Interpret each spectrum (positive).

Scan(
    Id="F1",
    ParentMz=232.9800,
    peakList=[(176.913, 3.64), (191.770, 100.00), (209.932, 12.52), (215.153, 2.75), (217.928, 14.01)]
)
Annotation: Likely inorganic or metal-containing ion. Estimated probability 0.65. Retention 11.9 min. Energy setting: 35.

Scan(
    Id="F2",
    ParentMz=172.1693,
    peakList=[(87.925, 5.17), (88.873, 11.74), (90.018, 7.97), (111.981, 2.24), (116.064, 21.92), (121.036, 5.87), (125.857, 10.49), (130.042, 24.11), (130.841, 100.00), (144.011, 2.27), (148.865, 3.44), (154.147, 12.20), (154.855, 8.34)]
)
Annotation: Tentative composition C10H22NO+. Much of the strong signal is not assigned to this ion. Retention 12.0 min. Energy setting: 35.

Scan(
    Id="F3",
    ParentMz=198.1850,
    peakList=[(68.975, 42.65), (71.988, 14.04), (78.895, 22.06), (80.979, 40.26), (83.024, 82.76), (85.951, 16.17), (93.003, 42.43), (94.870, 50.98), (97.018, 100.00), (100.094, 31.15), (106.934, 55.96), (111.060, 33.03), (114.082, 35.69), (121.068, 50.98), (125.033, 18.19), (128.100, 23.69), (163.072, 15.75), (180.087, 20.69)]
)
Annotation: Tentative composition C12H24NO+. Much of the strong signal is not assigned to this ion. The spectrum may be mixed. Retention 12.0 min. Energy setting: 35.

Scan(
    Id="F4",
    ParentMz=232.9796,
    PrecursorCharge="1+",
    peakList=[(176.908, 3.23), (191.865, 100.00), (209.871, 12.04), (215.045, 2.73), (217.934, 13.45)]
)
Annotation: Likely inorganic or metal-containing ion. Estimated probability 0.80. Retention 12.0 min. Energy setting: 35.

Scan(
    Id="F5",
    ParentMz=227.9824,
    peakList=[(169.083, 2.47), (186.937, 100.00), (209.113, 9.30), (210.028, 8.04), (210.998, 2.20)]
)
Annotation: Likely inorganic or metal-containing ion. A better scan would help confirm this. Estimated probability 0.78. Retention 12.1 min. Energy setting: 35.

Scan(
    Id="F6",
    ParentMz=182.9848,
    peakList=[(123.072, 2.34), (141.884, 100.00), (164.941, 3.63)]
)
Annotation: Likely inorganic or metal-containing ion. Estimated probability 0.65. Retention 12.1 min. Energy setting: 35.

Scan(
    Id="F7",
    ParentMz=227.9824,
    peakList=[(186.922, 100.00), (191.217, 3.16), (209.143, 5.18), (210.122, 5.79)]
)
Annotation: Likely inorganic or metal-containing ion. A better scan would help confirm this. Estimated probability 0.78. Retention 12.1 min. Energy setting: 35.

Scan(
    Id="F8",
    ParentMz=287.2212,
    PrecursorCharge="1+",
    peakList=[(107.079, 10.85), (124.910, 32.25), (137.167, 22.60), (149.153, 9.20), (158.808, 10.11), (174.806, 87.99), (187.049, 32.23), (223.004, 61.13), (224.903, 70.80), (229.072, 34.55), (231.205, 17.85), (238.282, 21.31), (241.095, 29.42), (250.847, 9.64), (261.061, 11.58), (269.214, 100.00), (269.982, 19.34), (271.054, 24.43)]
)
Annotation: Tentative composition C16H31O4+. Much of the strong signal is not assigned to this ion. Retention 12.2 min. Energy setting: 35.

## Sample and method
Mass spectrometer: LTQ-FT (Thermo Fisher Scientific)
Sample: a blank or control run
Title: LC-MS analysis of parsley
Repository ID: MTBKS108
